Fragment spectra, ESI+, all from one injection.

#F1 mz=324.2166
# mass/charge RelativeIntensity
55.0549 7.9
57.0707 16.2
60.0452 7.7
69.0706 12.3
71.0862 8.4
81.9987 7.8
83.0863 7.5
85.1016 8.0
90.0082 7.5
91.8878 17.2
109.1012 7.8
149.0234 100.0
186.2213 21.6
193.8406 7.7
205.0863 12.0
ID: The ion is C18H30NO4+. This scan alone may not settle the call. Estimated probability 0.98. tR 347 s.
Assigned peaks: 149.0234 C8H5O3+ (loss of C10H25NO); 109.1012 C8H13+; 85.1016 C6H13+; 83.0863 C6H11+; 71.0862 C5H11+; 69.0706 C5H9+; 60.0452 C2H6NO+; 57.0707 C4H9+; 55.0549 C4H7+

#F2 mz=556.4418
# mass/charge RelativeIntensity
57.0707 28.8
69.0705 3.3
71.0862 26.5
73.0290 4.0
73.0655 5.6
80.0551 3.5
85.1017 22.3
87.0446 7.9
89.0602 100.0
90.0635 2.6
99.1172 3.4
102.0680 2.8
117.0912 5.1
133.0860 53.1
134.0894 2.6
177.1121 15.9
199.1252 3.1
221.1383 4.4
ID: [M+NH4]+ of C28H58O9; probably Octaethylene glycol monododecyl ether, CCCCCCCCCCCCOCCOCCOCCOCCOCCOCCOCCOCCO or a near isomer. Class: Organooxygen compounds. Estimated probability 0.74. tR 348 s.
Assigned peaks: 221.1383 C10H21O5+; 177.1121 C8H17O4+; 133.0860 C6H13O3+; 117.0912 C6H13O2+; 89.0602 C4H9O2+; 87.0446 C4H7O2+; 85.1017 C6H13+; 73.0655 C4H9O+; 71.0862 C5H11+; 57.0707 C4H9+
Ranked candidates for C28H58O9 [M+NH4]+: Octaethylene glycol monododecyl ether, CCCCCCCCCCCCOCCOCCOCCOCCOCCOCCOCCOCCO 0.74; not listed 0.26

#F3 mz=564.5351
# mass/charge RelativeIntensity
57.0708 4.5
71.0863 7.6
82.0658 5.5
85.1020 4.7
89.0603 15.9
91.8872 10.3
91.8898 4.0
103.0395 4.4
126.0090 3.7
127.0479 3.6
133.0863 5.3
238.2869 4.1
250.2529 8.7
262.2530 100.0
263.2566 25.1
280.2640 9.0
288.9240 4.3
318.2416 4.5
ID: Tentatively the lipid Cer 36:2;O2 (C36H69NO3, [M+H]+). Estimated probability 0.50. tR 348 s.
Assigned peaks: 280.2640 C18H34NO+; 262.2530 C18H32N+; 250.2529 C17H32N+; 103.0395 C4H7O3+; 85.1020 C6H13+; 82.0658 C5H8N+; 71.0863 C5H11+; 57.0708 C4H9+

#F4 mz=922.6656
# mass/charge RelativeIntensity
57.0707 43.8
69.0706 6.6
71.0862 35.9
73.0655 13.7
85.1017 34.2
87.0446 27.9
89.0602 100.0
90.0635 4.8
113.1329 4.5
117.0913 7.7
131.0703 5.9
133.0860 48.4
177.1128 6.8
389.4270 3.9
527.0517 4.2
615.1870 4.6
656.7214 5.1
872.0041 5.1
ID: Tentatively CCCCCCCCCCCCCOCCOCCOCCOCCOCCOCCOCCOCCOCCOCCOCCOCCOCCOCCOCCOCCO or a related isomer (C45H92O17, [M+NH4]+). Estimated probability 0.51. tR 351 s.
Assigned peaks: 177.1128 C8H17O4+; 133.0860 C6H13O3+; 131.0703 C6H11O3+; 117.0913 C6H13O2+; 113.1329 C8H17+; 89.0602 C4H9O2+; 87.0446 C4H7O2+; 85.1017 C6H13+; 73.0655 C4H9O+; 71.0862 C5H11+; 69.0706 C5H9+; 57.0707 C4H9+
Ranked candidates for C45H92O17 [M+NH4]+: CCCCCCCCCCCCCOCCOCCOCCOCCOCCOCCOCCOCCOCCOCCOCCOCCOCCOCCOCCOCCO 0.33; CC(C)CCCCCCCCCCOCCOCCOCCOCCOCCOCCOCCOCCOCCOCCOCCOCCOCCOCCOCCOCCO 0.09; not listed 0.58

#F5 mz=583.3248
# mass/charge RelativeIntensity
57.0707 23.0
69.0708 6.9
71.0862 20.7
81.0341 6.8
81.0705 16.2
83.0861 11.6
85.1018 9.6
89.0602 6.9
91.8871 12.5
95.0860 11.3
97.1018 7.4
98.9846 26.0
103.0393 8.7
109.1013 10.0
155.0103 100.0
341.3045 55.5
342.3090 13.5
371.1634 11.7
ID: Probably LPI 18:0, C27H53O12P, as [M+H-H2O]+. Estimated probability 0.78. tR 351 s.
Assigned peaks: 155.0103 C3H8O5P+; 109.1013 C8H13+; 103.0393 C4H7O3+; 98.9846 H4O4P+; 97.1018 C7H13+; 95.0860 C7H11+; 89.0602 C4H9O2+; 85.1018 C6H13+; 83.0861 C6H11+; 81.0705 C6H9+; 81.0341 C5H5O+; 71.0862 C5H11+; 69.0708 C5H9+; 57.0707 C4H9+

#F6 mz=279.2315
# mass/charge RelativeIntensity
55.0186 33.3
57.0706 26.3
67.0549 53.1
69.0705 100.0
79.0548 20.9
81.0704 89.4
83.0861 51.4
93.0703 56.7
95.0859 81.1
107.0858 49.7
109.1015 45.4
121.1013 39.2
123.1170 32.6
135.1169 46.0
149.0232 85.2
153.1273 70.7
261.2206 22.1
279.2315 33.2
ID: Tentatively the lipid FA 18:2;O (C18H32O3, [M+H-H2O]+). Estimated probability 0.53. tR 353 s.
Assigned peaks: 279.2315 C18H31O2+ (precursor); 153.1273 C10H17O+ (loss of C8H14O); 135.1169 C10H15+ (loss of C8H16O2); 123.1170 C9H15+ (loss of C9H16O2); 121.1013 C9H13+ (loss of C9H18O2); 109.1015 C8H13+ (loss of C10H18O2); 107.0858 C8H11+ (loss of C10H20O2); 95.0859 C7H11+ (loss of C11H20O2); 93.0703 C7H9+ (loss of C11H22O2); 83.0861 C6H11+ (loss of C12H20O2); 81.0704 C6H9+ (loss of C12H22O2); 79.0548 C6H7+; 69.0705 C5H9+; 67.0549 C5H7+; 57.0706 C4H9+; 55.0186 C3H3O+

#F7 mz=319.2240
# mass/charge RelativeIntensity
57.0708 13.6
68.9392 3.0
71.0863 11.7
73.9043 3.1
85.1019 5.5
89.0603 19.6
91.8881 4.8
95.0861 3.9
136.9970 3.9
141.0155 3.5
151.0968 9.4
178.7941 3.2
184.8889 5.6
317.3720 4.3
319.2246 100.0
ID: Probably FA 18:2;O, C18H32O3, as [M+Na]+. Another ion of the same compound would help confirm this. Estimated probability 0.83. tR 353 s.
Assigned peaks: 319.2246 C18H32NaO3+ (precursor); 95.0861 C7H11+; 85.1019 C6H13+; 71.0863 C5H11+; 57.0708 C4H9+

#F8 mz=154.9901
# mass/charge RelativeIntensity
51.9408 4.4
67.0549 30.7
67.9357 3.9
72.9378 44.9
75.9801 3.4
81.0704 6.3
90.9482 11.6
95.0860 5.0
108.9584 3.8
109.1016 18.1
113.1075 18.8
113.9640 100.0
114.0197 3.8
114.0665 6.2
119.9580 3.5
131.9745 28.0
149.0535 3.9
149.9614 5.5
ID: Probably not a sample metabolite as such: iron adduct ion, FeC4H7N2O+. Estimated probability 0.94. tR 353 s.

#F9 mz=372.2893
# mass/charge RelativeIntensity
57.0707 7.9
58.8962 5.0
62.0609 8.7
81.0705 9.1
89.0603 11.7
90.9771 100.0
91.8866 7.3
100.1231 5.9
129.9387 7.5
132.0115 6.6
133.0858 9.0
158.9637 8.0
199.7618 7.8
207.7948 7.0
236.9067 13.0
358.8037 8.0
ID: The ion is C24H38NO2+. This scan alone may not settle the call. Some main peaks are unassigned, so the spectrum may be mixed. tR 356 s.

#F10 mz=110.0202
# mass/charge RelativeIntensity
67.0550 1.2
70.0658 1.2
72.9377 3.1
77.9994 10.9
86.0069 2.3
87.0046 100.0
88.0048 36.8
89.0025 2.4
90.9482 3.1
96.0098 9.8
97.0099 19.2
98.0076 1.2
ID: Probably not a sample metabolite as such: magnesium adduct ion, MgC2H4N3O+. This scan alone may not settle the call. Estimated probability 0.89. tR 356 s.

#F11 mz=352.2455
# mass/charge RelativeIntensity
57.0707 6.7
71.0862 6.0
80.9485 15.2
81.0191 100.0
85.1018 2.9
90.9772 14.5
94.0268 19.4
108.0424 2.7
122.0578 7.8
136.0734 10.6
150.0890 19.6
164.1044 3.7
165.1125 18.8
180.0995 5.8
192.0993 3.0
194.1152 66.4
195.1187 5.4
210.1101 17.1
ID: C18H35NNaO4+; most likely C18H35NO4 as [M+Na]+. No structure assigned. Estimated probability 0.76. tR 357 s.
Assigned peaks: 210.1101 C9H17NNaO3+ (loss of C9H18O); 194.1152 C9H17NNaO2+ (loss of C9H18O2); 180.0995 C8H15NNaO2+ (loss of C10H20O2); 165.1125 C7H17O4+ (loss of C11H18NNa); 150.0890 C7H13NNaO+; 136.0734 C6H11NNaO+; 122.0578 C5H9NNaO+; 94.0268 C3H5NNaO+; 81.0191 CH5O4+; 71.0862 C5H11+; 57.0707 C4H9+
Ranked candidates for C18H35NO4 [M+Na]+: CCCCCCCCC1OOC(CCCCCCCC(N)=O)O1 (in silico) 0.19; not listed 0.81

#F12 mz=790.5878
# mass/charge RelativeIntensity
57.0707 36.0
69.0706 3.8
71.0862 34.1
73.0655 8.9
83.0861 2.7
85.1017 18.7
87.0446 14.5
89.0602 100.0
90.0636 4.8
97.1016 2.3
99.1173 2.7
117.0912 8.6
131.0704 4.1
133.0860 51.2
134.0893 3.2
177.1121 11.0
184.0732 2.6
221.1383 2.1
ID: C39H84NO14+; most likely C39H80O14 as [M+NH4]+. No structure assigned. Class: Organooxygen compounds. Estimated probability 0.90. tR 357 s.
Assigned peaks: 177.1121 C8H17O4+; 133.0860 C6H13O3+; 131.0704 C6H11O3+; 117.0912 C6H13O2+; 89.0602 C4H9O2+; 87.0446 C4H7O2+; 85.1017 C6H13+; 73.0655 C4H9O+; 71.0862 C5H11+; 57.0707 C4H9+
Ranked candidates for C39H80O14 [M+NH4]+: CCCCCCCCCCCCCOCCOCCOCCOCCOCCOCCOCCOCCOCCOCCOCCOCCOCCO 0.26; CC(C)CCCCCCCCCCOCCOCCOCCOCCOCCOCCOCCOCCOCCOCCOCCOCCOCCO 0.05; not listed 0.69

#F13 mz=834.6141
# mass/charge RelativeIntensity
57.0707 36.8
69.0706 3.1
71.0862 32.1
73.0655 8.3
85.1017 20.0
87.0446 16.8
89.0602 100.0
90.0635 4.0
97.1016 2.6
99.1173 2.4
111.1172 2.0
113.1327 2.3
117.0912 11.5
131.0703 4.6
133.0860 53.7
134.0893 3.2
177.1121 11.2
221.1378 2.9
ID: C41H88NO15+; most likely C41H84O15 as [M+NH4]+. No structure assigned. Estimated probability 0.83. tR 357 s.
Assigned peaks: 177.1121 C8H17O4+; 133.0860 C6H13O3+; 131.0703 C6H11O3+; 117.0912 C6H13O2+; 89.0602 C4H9O2+; 87.0446 C4H7O2+; 85.1017 C6H13+; 73.0655 C4H9O+; 71.0862 C5H11+; 57.0707 C4H9+
Ranked candidates for C41H84O15 [M+NH4]+: CCCCCCCCCCCCCOCCOCCOCCOCCOCCOCCOCCOCCOCCOCCOCCOCCOCCOCCO 0.28; CC(C)CCCCCCCCCCOCCOCCOCCOCCOCCOCCOCCOCCOCCOCCOCCOCCOCCOCCO 0.06; not listed 0.66

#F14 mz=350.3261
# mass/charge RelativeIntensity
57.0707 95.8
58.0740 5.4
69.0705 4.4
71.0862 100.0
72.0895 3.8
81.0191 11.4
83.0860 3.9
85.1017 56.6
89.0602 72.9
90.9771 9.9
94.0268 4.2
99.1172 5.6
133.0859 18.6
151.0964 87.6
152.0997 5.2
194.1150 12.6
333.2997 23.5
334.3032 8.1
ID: Tentatively 2-[2-(2-tridecoxyethoxy)ethoxy]ethanol, CCCCCCCCCCCCCOCCOCCOCCO or a related isomer (C19H40O4, [M+NH4]+). Class: Organooxygen compounds. Estimated probability 0.57. tR 358 s.
Assigned peaks: 333.2997 C19H41O4+ (loss of NH3); 151.0964 C6H15O4+ (loss of C13H29N); 99.1172 C7H15+; 85.1017 C6H13+; 81.0191 CH5O4+; 71.0862 C5H11+; 69.0705 C5H9+; 57.0707 C4H9+
Ranked candidates for C19H40O4 [M+NH4]+: 2-[2-(2-tridecoxyethoxy)ethoxy]ethanol, CCCCCCCCCCCCCOCCOCCOCCO 0.57; 2-[2-[2-(11-methyldodecoxy)ethoxy]ethoxy]ethanol, CC(C)CCCCCCCCCCOCCOCCOCCO 0.07; not listed 0.36

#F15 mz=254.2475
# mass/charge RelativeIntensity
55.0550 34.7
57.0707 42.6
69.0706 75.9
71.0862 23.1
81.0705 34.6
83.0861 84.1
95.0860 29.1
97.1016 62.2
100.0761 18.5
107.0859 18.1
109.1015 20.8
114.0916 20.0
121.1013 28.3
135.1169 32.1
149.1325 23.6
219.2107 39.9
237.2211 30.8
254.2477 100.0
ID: C16H32NO+; most likely C16H31NO as [M+H]+. No structure assigned. Class: Fatty Acyls. Estimated probability 0.75. tR 359 s.
Assigned peaks: 254.2477 C16H32NO+ (precursor); 237.2211 C16H29O+ (loss of NH3); 219.2107 C16H27+ (loss of H2O + NH3); 135.1169 C10H15+ (loss of C6H17NO); 121.1013 C9H13+ (loss of C7H19NO); 114.0916 C6H12NO+ (loss of C10H20); 109.1015 C8H13+ (loss of C8H19NO); 107.0859 C8H11+ (loss of C8H21NO); 100.0761 C5H10NO+ (loss of C11H22); 97.1016 C7H13+ (loss of C9H19NO); 95.0860 C7H11+ (loss of C9H21NO); 83.0861 C6H11+ (loss of C10H21NO); 81.0705 C6H9+ (loss of C10H23NO); 71.0862 C5H11+ (loss of C11H21NO); 69.0706 C5H9+ (loss of C11H23NO); 57.0707 C4H9+ (loss of C12H23NO); 55.0550 C4H7+ (loss of C12H25NO)

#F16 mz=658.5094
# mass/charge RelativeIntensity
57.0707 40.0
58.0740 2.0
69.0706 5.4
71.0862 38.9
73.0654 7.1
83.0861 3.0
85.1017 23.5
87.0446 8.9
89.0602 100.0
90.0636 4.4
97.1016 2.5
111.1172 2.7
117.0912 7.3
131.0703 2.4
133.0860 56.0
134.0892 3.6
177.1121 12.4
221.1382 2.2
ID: Tentatively C13-Alcohol-10-ethoxylate, CCCCCCCCCCCCCOCCOCCOCCOCCOCCOCCOCCOCCOCCOCCO or a related isomer (C33H68O11, [M+NH4]+). Class: Organooxygen compounds. Estimated probability 0.53. tR 359 s.
Assigned peaks: 177.1121 C8H17O4+; 133.0860 C6H13O3+; 117.0912 C6H13O2+; 89.0602 C4H9O2+; 87.0446 C4H7O2+; 85.1017 C6H13+; 73.0654 C4H9O+; 71.0862 C5H11+; 69.0706 C5H9+; 57.0707 C4H9+
Ranked candidates for C33H68O11 [M+NH4]+: C13-Alcohol-10-ethoxylate, CCCCCCCCCCCCCOCCOCCOCCOCCOCCOCCOCCOCCOCCOCCO 0.38; CC(C)CCCCCCCCCCOCCOCCOCCOCCOCCOCCOCCOCCOCCOCCO 0.04; not listed 0.58

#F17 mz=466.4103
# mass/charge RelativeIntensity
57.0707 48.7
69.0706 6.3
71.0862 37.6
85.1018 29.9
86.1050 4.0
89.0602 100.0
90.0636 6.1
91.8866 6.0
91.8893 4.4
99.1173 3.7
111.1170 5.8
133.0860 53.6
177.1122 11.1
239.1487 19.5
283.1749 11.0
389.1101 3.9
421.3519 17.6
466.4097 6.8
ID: Tentatively CCCCCCCCCCCCCCCOCCOCCOCCOCCOCCO or a related isomer (C25H52O6, [M+NH4]+). Class: Organooxygen compounds. Estimated probability 0.56. tR 360 s.
Assigned peaks: 466.4097 C25H56NO6+ (precursor); 239.1487 C10H23O6+; 111.1170 C8H15+; 85.1018 C6H13+; 71.0862 C5H11+; 69.0706 C5H9+; 57.0707 C4H9+
Ranked candidates for C25H52O6 [M+NH4]+: CCCCCCCCCCCCCCCOCCOCCOCCOCCOCCO 0.56; not listed 0.44

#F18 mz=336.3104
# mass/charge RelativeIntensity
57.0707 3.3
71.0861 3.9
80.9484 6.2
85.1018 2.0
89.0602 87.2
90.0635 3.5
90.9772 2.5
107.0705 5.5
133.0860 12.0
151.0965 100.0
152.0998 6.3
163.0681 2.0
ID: [M+NH4]+ of C18H38O4; probably Triethylene Glycol Monododecyl Ether, CCCCCCCCCCCCOCCOCCOCCO or a near isomer. Estimated probability 0.78. tR 360 s.
Assigned peaks: 151.0965 C6H15O4+ (loss of C12H27N); 107.0705 C4H11O3+
Ranked candidates for C18H38O4 [M+NH4]+: Triethylene Glycol Monododecyl Ether, CCCCCCCCCCCCOCCOCCOCCO 0.78; 2-[2-(2-dodecan-2-yloxyethoxy)ethoxy]ethanol, CCCCCCCCCCC(C)OCCOCCOCCO 0.05; 2-[2-(2-dodecan-3-yloxyethoxy)ethoxy]ethanol, CCCCCCCCCC(CC)OCCOCCOCCO 0.04; not listed 0.13

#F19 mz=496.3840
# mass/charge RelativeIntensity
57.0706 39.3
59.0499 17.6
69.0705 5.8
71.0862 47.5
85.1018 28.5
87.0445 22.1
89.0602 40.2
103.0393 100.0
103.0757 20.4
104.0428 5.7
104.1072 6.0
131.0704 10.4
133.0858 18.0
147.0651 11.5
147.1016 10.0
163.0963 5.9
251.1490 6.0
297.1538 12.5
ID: Tentatively CCCCCCCCCCCCCOCCOCCOCCOCCOCCOCC(=O)O or a related isomer (C25H50O8, [M+NH4]+). Estimated probability 0.58. tR 361 s.
Assigned peaks: 251.1490 C11H23O6+; 163.0963 C7H15O4+; 147.1016 C7H15O3+; 147.0651 C6H11O4+; 133.0858 C6H13O3+; 131.0704 C6H11O3+; 103.0757 C5H11O2+; 103.0393 C4H7O3+; 89.0602 C4H9O2+; 87.0445 C4H7O2+; 85.1018 C6H13+; 71.0862 C5H11+; 69.0705 C5H9+; 59.0499 C3H7O+; 57.0706 C4H9+
Ranked candidates for C25H50O8 [M+NH4]+: CCCCCCCCCCCCCOCCOCCOCCOCCOCCOCC(=O)O 0.58; not listed 0.42

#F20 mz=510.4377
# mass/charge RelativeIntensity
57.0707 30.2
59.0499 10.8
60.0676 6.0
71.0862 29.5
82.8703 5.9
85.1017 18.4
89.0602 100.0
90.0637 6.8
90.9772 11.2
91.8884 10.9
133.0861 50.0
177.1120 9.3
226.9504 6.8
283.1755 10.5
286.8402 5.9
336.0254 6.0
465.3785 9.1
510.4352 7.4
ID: Tentatively CCCCCCCCCCCCCCCOCCOCCOCCOCCOCCOCCO or a related isomer (C27H56O7, [M+NH4]+). Estimated probability 0.61. tR 362 s.
Assigned peaks: 510.4352 C27H60NO7+ (precursor); 465.3785 C25H53O7+ (loss of C2H7N); 283.1755 C12H27O7+; 85.1017 C6H13+; 71.0862 C5H11+; 59.0499 C3H7O+; 57.0707 C4H9+
Ranked candidates for C27H56O7 [M+NH4]+: CCCCCCCCCCCCCCCOCCOCCOCCOCCOCCOCCO 0.61; not listed 0.39

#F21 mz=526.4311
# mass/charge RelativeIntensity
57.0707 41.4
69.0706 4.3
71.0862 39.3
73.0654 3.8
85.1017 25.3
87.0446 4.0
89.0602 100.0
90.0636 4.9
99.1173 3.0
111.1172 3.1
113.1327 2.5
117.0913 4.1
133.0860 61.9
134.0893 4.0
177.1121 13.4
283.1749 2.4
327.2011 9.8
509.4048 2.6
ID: Tentatively CCCCCCCCCCCCCOCCOCCOCCOCCOCCOCCOCCO or a related isomer (C27H56O8, [M+NH4]+). Class: Organooxygen compounds. Estimated probability 0.69. tR 363 s.
Assigned peaks: 327.2011 C14H31O8+ (loss of C13H29N); 117.0913 C6H13O2+; 85.1017 C6H13+; 71.0862 C5H11+; 69.0706 C5H9+; 57.0707 C4H9+
Ranked candidates for C27H56O8 [M+NH4]+: CCCCCCCCCCCCCOCCOCCOCCOCCOCCOCCOCCO 0.69; CC(C)CCCCCCCCCCOCCOCCOCCOCCOCCOCCOCCO 0.04; not listed 0.27

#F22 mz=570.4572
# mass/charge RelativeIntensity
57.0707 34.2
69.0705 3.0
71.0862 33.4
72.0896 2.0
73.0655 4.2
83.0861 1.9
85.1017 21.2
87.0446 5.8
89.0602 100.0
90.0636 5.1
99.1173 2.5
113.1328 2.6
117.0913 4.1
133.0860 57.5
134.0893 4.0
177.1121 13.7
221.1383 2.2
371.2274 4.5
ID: Tentatively CCCCCCCCCCCCCOCCOCCOCCOCCOCCOCCOCCOCCO or a related isomer (C29H60O9, [M+NH4]+). Estimated probability 0.52. tR 363 s.
Assigned peaks: 371.2274 C16H35O9+ (loss of C13H29N); 177.1121 C8H17O4+; 133.0860 C6H13O3+; 117.0913 C6H13O2+; 89.0602 C4H9O2+; 87.0446 C4H7O2+; 85.1017 C6H13+; 73.0655 C4H9O+; 71.0862 C5H11+; 57.0707 C4H9+
Ranked candidates for C29H60O9 [M+NH4]+: CCCCCCCCCCCCCOCCOCCOCCOCCOCCOCCOCCOCCO 0.41; CC(C)CCCCCCCCCCOCCOCCOCCOCCOCCOCCOCCOCCO 0.10; not listed 0.49

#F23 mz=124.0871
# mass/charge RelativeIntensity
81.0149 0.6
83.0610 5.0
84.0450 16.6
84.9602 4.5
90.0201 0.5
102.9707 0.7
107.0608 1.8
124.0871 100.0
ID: Ion formula probably C6H10N3+. tR 363 s.

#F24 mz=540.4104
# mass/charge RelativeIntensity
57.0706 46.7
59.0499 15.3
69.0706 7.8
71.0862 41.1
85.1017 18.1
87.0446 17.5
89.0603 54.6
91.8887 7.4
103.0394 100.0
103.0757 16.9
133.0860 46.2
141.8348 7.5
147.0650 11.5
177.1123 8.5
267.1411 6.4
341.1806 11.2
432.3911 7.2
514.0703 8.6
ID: Tentatively CCCCCCCCCCCCCOCCOCCOCCOCCOCCOCCOCC(=O)O or a related isomer (C27H54O9, [M+NH4]+). Class: Carboxylic acids and derivatives. Estimated probability 0.65. tR 364 s.
Assigned peaks: 341.1806 C14H29O9+ (loss of C13H29N); 177.1123 C8H17O4+; 147.0650 C6H11O4+; 133.0860 C6H13O3+; 103.0757 C5H11O2+; 103.0394 C4H7O3+; 89.0603 C4H9O2+; 87.0446 C4H7O2+; 85.1017 C6H13+; 71.0862 C5H11+; 69.0706 C5H9+; 59.0499 C3H7O+; 57.0706 C4H9+
Ranked candidates for C27H54O9 [M+NH4]+: CCCCCCCCCCCCCOCCOCCOCCOCCOCCOCCOCC(=O)O 0.65; not listed 0.35

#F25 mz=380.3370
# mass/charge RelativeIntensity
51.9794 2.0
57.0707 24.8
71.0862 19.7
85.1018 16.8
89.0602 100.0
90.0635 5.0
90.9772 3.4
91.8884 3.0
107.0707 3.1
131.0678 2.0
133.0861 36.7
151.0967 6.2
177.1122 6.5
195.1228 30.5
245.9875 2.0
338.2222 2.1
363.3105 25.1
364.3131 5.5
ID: [M+NH4]+ of C20H42O5; probably 3,6,9,12-Tetraoxatetracosan-1-ol, CCCCCCCCCCCCOCCOCCOCCOCCO or a near isomer. Class: Organooxygen compounds. Estimated probability 0.79. tR 365 s.
Assigned peaks: 363.3105 C20H43O5+ (loss of NH3); 195.1228 C8H19O5+ (loss of C12H27N); 151.0967 C6H15O4+; 85.1018 C6H13+; 71.0862 C5H11+; 57.0707 C4H9+
Ranked candidates for C20H42O5 [M+NH4]+: 3,6,9,12-Tetraoxatetracosan-1-ol, CCCCCCCCCCCCOCCOCCOCCOCCO 0.79; 2-[2-[2-[2-(5-methylundecoxy)ethoxy]ethoxy]ethoxy]ethanol, CCCCCCC(C)CCCCOCCOCCOCCOCCO 0.05; not listed 0.16

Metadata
Source: Homo sapiens
MS platform: Q Exactive
Study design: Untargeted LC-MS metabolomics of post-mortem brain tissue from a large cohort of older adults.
This injection: material: brain tissue
Title: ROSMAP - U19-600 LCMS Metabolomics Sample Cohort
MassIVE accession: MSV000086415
